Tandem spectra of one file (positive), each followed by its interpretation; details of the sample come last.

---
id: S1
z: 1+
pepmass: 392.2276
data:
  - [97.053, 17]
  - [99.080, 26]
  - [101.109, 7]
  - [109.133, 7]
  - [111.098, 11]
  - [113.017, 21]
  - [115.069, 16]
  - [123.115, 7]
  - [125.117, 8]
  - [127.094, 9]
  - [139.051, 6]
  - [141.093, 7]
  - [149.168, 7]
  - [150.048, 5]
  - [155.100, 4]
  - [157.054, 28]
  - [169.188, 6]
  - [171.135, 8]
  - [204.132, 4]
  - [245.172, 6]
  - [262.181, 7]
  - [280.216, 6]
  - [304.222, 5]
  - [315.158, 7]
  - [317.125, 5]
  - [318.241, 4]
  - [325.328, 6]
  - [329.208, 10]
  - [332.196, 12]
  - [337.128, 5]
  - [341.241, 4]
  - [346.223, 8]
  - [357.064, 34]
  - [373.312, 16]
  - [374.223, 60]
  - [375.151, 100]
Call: Tentative composition C18H34NO8+. A better scan would help confirm this. RT = 4.3 min

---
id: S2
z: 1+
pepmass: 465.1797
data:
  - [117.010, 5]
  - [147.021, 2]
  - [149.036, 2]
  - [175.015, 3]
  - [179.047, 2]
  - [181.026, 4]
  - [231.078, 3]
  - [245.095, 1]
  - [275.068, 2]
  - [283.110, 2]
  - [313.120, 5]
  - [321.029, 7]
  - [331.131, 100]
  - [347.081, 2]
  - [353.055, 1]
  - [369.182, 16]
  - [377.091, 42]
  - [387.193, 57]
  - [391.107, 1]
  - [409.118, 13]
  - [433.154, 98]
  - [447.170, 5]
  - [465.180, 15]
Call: Losses from the precursor: CH4O to 433.154, C4H8 to 409.118. Tentative formulas, best first: C20H35O8P2+ (100% of fragment height). If right, neutral C20H34O8P2, [M+H]+. If C20H35O8P2+: fragment formulas: 447.170 C20H33O7P2+, 433.154 C19H31O7P2+, 409.118 C16H27O8P2+, 377.091 C15H23O7P2+, 369.182 C19H30O5P+, 321.029 C11H15O7P2+, 313.120 C15H22O5P+, 181.026 C5H10O5P+. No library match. RT = 4.4 min

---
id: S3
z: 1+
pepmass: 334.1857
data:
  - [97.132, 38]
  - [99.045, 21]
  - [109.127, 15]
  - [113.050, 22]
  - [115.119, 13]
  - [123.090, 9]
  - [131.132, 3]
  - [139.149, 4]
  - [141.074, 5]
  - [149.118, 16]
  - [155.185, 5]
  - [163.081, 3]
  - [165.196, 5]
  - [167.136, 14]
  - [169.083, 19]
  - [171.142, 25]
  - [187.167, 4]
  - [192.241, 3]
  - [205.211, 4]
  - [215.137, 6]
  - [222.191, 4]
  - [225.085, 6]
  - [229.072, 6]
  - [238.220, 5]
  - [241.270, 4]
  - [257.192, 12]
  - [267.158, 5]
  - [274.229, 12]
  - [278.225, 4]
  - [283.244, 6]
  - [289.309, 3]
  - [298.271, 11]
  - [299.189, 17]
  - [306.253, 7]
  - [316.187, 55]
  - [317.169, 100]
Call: Ion formula C15H28NO7+; adduct and structure open. A better scan would help confirm this. Some main peaks are unassigned, so the spectrum may be mixed. RT = 4.3 min

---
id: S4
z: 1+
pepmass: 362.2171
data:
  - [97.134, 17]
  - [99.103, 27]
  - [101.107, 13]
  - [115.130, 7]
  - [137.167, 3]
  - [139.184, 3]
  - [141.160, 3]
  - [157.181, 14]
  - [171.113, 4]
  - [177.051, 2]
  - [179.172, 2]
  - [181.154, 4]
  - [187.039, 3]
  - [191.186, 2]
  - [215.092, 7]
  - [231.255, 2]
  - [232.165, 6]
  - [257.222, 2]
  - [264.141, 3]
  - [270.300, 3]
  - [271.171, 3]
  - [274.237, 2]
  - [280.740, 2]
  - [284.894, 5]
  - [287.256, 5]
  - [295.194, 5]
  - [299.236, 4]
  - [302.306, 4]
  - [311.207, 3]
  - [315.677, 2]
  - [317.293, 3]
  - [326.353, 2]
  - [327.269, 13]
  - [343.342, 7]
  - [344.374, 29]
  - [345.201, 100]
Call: Ion formula C17H32NO7+; adduct and structure open. A better scan would help confirm this. Some main peaks are unassigned, so the spectrum may be mixed. RT = 4.3 min

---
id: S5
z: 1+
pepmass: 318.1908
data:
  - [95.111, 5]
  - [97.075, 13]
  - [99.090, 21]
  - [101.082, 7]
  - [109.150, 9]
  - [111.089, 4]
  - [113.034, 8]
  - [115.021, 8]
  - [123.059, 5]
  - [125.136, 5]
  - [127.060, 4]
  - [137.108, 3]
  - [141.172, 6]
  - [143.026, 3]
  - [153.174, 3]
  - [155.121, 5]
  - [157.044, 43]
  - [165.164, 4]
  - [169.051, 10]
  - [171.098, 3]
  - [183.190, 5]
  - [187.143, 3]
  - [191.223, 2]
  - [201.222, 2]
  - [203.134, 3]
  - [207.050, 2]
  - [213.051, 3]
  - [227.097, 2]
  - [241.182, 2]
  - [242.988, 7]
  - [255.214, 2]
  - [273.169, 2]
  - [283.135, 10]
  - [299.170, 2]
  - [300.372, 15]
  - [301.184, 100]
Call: Ion formula C15H28NO6+; adduct and structure open. A better scan would help confirm this. Some main peaks are unassigned, so the spectrum may be mixed. RT = 4.2 min

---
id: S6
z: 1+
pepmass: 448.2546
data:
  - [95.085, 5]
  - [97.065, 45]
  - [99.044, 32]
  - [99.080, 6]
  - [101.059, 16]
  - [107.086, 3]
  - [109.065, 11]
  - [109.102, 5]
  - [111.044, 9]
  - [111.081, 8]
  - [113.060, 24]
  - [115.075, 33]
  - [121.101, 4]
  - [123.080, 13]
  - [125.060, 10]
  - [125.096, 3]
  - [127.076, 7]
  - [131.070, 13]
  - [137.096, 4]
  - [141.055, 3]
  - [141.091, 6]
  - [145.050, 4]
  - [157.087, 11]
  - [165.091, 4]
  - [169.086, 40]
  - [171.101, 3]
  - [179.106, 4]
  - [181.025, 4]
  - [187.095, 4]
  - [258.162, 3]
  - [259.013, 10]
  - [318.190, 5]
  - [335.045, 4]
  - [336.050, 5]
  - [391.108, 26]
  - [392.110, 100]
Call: By mass alone: 141.091 C8H13O2+, 131.070 C6H11O3+, 125.060 C7H9O2+, 123.080 C8H11O+, 115.075 C6H11O2+, 113.060 C6H9O2+, 111.081 C7H11O+, 111.044 C6H7O2+, 109.065 C7H9O+, 101.059 C5H9O2+, 99.080 C6H11O+, 99.044 C5H7O2+, 97.065 C6H9O+. Formula: undetermined. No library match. RT = 4.4 min

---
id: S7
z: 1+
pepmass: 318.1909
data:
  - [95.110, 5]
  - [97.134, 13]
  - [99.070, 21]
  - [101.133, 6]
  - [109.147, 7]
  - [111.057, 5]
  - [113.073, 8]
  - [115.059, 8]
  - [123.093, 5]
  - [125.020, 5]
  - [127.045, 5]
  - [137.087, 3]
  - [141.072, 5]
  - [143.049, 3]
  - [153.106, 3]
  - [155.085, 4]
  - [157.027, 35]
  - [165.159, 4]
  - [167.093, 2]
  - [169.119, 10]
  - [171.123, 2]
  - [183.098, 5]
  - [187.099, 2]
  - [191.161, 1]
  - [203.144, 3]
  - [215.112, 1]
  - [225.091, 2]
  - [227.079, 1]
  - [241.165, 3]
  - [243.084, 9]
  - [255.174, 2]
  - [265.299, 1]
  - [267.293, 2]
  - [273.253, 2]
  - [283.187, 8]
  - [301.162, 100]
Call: Ion formula C15H28NO6+; adduct and structure open. A better scan would help confirm this. RT = 4.4 min

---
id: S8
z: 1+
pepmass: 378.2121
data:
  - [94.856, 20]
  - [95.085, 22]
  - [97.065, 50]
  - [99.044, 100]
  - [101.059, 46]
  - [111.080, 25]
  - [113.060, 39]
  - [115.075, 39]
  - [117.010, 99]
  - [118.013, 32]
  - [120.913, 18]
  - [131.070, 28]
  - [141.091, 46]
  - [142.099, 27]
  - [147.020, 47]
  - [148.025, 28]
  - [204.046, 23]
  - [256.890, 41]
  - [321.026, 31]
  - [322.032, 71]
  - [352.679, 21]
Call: By mass alone: 141.091 C8H13O2+, 131.070 C6H11O3+, 115.075 C6H11O2+, 113.060 C6H9O2+, 111.080 C7H11O+, 101.059 C5H9O2+, 99.044 C5H7O2+, 97.065 C6H9O+, 95.085 C7H11+. Formula: undetermined. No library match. RT = 4.5 min

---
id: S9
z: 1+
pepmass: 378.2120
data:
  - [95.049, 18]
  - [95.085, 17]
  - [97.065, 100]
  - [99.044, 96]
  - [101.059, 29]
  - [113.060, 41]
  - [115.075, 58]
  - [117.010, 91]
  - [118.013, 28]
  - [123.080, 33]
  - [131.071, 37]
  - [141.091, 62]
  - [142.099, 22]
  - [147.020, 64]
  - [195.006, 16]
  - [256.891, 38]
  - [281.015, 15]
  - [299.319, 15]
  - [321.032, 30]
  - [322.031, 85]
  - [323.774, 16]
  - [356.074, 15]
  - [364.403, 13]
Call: Tentative composition C17H32NO8+. The call may need more than this one scan. Estimated probability 0.62. RT = 4.3 min.
Peak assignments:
- m/z 141.091 C8H13O2+
- m/z 131.071 C6H11O3+
- m/z 123.080 C8H11O+
- m/z 115.075 C6H11O2+
- m/z 113.060 C6H9O2+
- m/z 101.059 C5H9O2+
- m/z 99.044 C5H7O2+
- m/z 97.065 C6H9O+
- m/z 95.085 C7H11+
- m/z 95.049 C6H7O+

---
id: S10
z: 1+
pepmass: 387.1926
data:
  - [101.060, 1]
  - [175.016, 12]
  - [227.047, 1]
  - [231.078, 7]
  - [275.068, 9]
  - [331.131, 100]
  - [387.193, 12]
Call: Losses from the precursor: C4H8 to 331.131. Tentative formulas, best first: C19H32O6P+ (100% of fragment height); C24H28NaO3+ (100% of fragment height). If C19H32O6P+: main product ions: 331.131 C15H24O6P+, 275.068 C11H16O6P+, 231.078 C10H16O4P+, 175.016 C6H8O4P+. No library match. RT = 4.5 min

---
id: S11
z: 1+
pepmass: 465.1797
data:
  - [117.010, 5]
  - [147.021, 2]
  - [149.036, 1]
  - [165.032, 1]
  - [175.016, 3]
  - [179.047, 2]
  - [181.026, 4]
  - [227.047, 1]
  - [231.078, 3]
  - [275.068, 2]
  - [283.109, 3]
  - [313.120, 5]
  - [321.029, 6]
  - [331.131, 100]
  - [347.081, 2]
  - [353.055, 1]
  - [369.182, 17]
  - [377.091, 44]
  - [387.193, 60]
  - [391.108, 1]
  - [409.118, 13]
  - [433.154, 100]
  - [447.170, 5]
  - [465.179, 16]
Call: Losses from the precursor: CH4O to 433.154, C4H8 to 409.118. Tentative formulas, best first: C20H35O8P2+ (100% of fragment height). If right, neutral C20H34O8P2, [M+H]+. If C20H35O8P2+: main product ions: 447.170 C20H33O7P2+, 433.154 C19H31O7P2+, 409.118 C16H27O8P2+, 377.091 C15H23O7P2+, 369.182 C19H30O5P+, 321.029 C11H15O7P2+, 313.120 C15H22O5P+, 181.026 C5H10O5P+. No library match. RT = 4.2 min

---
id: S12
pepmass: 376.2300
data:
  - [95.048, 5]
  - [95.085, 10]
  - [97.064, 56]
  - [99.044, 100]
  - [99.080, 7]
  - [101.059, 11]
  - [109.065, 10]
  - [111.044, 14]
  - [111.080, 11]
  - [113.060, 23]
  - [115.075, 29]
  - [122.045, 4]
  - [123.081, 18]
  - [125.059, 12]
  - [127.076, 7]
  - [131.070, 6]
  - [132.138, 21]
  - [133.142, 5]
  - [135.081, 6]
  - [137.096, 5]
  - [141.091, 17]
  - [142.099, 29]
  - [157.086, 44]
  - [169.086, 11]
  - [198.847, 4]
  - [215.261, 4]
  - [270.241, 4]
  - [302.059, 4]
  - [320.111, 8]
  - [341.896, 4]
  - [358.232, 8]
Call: Tentative formulas, best first: C16H35NNaO7+ (87% of fragment height). If right, neutral C16H35NO7, [M+Na]+. If C16H35NNaO7+: fragments: 169.086 C9H13O3+, 157.086 C8H13O3+, 141.091 C8H13O2+, 137.096 C9H13O+, 135.081 C9H11O+, 132.138 C7H18NO+, 131.070 C6H11O3+, 127.076 C7H11O2+, 125.059 C7H9O2+, 123.081 C8H11O+, 122.045 C3H8NO4+, 115.075 C6H11O2+, 113.060 C6H9O2+, 111.080 C7H11O+, 111.044 C6H7O2+, 109.065 C7H9O+, 101.059 C5H9O2+, 99.080 C6H11O+, 99.044 C5H7O2+, 97.064 C6H9O+, 95.085 C7H11+. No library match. RT = 4.3 min

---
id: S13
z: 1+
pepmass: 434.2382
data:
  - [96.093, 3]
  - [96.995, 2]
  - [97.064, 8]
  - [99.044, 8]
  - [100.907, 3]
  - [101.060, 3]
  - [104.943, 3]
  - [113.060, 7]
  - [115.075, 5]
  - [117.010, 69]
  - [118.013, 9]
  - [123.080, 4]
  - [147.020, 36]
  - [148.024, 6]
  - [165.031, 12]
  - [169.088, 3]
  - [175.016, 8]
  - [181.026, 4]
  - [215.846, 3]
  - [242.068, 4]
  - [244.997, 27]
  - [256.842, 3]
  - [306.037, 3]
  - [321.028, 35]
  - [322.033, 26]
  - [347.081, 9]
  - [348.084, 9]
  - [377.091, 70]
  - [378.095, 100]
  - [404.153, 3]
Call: Tentative composition C20H36NO9+. A better scan would help confirm this. RT = 4.3 min

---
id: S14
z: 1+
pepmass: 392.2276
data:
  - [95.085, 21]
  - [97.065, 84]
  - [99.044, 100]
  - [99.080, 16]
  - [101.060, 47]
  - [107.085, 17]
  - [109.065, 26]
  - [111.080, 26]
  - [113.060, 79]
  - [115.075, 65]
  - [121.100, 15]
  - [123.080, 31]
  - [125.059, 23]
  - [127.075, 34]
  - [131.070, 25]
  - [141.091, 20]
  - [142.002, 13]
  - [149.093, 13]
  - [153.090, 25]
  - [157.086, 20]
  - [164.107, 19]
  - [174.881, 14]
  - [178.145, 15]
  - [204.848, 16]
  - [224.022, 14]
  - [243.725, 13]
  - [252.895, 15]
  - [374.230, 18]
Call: Tentative composition C18H34NO8+. Estimated probability 0.64. RT = 4.2 min.
Peak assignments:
- m/z 164.107 C10H14NO+
- m/z 157.086 C8H13O3+
- m/z 153.090 C9H13O2+
- m/z 141.091 C8H13O2+
- m/z 131.070 C6H11O3+
- m/z 127.075 C7H11O2+
- m/z 125.059 C7H9O2+
- m/z 123.080 C8H11O+
- m/z 115.075 C6H11O2+
- m/z 113.060 C6H9O2+
- m/z 111.080 C7H11O+
- m/z 109.065 C7H9O+
- m/z 107.085 C8H11+
- m/z 101.060 C5H9O2+
- m/z 99.080 C6H11O+
- m/z 99.044 C5H7O2+
- m/z 97.065 C6H9O+
- m/z 95.085 C7H11+

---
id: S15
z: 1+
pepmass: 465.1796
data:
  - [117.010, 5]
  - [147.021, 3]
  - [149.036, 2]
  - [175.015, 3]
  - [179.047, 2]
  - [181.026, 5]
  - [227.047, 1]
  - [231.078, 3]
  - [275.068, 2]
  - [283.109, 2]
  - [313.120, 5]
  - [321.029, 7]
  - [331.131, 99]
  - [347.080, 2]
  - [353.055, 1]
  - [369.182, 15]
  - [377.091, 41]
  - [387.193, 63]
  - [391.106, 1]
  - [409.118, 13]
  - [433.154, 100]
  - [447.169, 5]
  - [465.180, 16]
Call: Losses from the precursor: CH4O to 433.154, C4H8 to 409.118. Tentative formulas, best first: C20H35O8P2+ (100% of fragment height). If right, neutral C20H34O8P2, [M+H]+. If C20H35O8P2+: peaks explained: 447.169 C20H33O7P2+, 433.154 C19H31O7P2+, 409.118 C16H27O8P2+, 377.091 C15H23O7P2+, 369.182 C19H30O5P+, 321.029 C11H15O7P2+, 313.120 C15H22O5P+, 181.026 C5H10O5P+. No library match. RT = 4.5 min

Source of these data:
Acquired on: LTQ Velos ETD
Preparation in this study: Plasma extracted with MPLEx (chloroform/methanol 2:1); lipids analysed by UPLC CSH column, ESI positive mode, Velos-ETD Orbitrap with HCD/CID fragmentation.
Method: LC-MS/MS lipidomics, positive mode
Run type: pooled QC
Title: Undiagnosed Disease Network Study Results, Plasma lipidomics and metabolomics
